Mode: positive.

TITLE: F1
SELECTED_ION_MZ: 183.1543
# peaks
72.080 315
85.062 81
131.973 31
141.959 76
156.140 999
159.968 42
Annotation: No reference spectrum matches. No formula scored well. Retention time: 1.7 min.

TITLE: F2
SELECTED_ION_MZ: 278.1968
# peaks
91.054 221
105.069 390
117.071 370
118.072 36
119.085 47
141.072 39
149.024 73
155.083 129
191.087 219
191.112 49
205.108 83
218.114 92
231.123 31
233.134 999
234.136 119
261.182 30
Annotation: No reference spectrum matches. Ranked ion formulas (unconfirmed): C17H28NS+, score 0.32. Retention time: 1.7 min.

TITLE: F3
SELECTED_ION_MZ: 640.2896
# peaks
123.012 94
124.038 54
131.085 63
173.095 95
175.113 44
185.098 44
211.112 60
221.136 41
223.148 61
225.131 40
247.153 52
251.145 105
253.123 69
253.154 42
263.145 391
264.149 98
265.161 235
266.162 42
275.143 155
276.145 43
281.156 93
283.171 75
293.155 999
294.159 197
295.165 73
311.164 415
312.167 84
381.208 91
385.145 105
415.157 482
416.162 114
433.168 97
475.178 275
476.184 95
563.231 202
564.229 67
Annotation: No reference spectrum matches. Ranked ion formulas (unconfirmed): C38H42NO8+, score 0.16. Retention time: 1.6 min.

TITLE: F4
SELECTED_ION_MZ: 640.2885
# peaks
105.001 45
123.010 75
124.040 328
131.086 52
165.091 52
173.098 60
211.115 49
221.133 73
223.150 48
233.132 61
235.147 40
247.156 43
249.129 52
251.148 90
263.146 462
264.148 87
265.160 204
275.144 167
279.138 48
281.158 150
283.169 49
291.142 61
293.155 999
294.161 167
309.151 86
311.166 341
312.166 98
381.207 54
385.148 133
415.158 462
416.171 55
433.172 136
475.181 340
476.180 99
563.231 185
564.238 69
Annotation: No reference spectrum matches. Ranked ion formulas (unconfirmed): C38H42NO8+, score 0.13. Retention time: 1.3 min.

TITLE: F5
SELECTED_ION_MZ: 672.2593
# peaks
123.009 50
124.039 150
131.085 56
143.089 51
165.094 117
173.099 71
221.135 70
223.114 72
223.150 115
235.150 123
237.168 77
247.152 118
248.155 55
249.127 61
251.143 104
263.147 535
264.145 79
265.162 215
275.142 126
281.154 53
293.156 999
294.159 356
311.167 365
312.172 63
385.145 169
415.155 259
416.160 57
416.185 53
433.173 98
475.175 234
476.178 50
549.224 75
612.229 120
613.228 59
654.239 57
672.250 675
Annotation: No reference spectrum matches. No formula scored well. Retention time: 1.3 min.

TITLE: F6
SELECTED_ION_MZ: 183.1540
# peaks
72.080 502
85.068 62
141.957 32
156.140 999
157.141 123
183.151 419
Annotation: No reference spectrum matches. No formula scored well. Retention time: 1.8 min.

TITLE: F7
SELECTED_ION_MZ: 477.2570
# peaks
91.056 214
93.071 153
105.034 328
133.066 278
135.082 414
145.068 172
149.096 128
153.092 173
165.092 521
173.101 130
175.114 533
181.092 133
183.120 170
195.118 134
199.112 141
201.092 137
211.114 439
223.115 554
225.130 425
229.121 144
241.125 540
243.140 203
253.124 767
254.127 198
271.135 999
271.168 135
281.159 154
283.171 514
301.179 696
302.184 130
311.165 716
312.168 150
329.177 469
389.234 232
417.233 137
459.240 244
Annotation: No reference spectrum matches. No formula scored well. Precursor loses C2H4O2 to 417.233. Small ions: 93.071 C7H9+. Retention time: 1.4 min.

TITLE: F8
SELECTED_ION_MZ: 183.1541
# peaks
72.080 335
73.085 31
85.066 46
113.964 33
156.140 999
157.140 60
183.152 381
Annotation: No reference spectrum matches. No formula scored well. Retention time: 1.5 min.

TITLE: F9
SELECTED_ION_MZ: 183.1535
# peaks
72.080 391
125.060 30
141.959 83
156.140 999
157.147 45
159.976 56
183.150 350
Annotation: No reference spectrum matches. No formula scored well. Retention time: 1.7 min.

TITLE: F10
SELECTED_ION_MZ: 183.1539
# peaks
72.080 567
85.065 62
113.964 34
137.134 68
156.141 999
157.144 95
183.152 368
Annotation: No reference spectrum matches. No formula scored well. Retention time: 1.3 min.

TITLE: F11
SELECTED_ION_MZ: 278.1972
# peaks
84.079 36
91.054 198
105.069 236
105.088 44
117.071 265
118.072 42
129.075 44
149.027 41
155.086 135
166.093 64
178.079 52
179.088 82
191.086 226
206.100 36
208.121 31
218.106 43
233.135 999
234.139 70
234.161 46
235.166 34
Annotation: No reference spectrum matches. Ranked ion formulas (unconfirmed): C13H28NO5+, score 0.30. Retention time: 1.4 min.

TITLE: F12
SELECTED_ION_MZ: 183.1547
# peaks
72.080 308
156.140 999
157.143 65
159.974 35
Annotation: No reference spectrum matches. No formula scored well. Retention time: 1.4 min.

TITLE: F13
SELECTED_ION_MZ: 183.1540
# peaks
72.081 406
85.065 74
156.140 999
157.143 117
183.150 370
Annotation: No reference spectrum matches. No formula scored well. Retention time: 1.5 min.

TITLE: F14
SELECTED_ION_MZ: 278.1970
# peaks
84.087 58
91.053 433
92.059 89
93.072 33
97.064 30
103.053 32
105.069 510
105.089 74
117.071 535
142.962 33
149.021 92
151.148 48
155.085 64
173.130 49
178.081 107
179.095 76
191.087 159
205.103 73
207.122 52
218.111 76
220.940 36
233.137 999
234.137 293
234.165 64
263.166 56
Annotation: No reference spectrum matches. Ranked ion formulas (unconfirmed): C13H28NO5+, score 0.35. Precursor loses C2H7N to 233.137. Small ions: 105.089 C5H13O2+. Retention time: 1.9 min.

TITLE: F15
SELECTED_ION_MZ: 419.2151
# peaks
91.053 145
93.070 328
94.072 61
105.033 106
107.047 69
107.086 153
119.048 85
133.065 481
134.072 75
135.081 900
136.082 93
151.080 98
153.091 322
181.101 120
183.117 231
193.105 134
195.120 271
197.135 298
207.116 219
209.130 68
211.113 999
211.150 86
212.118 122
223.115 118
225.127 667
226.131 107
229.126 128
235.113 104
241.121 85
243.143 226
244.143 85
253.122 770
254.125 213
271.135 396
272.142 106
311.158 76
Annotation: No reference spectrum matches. No formula scored well. Small ions: 107.086 C8H11+. Retention time: 2.0 min.

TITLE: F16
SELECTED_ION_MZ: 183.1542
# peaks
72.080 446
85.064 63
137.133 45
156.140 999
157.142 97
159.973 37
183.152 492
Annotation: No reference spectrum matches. No formula scored well. Retention time: 1.4 min.

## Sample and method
Organism or sample type: Euphorbia myrsinites
Mass spectrometer: Maxis II q-TOF
Preparation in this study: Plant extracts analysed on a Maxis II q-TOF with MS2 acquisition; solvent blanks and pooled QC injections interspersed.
Material: stem
Dataset: Various plant parts
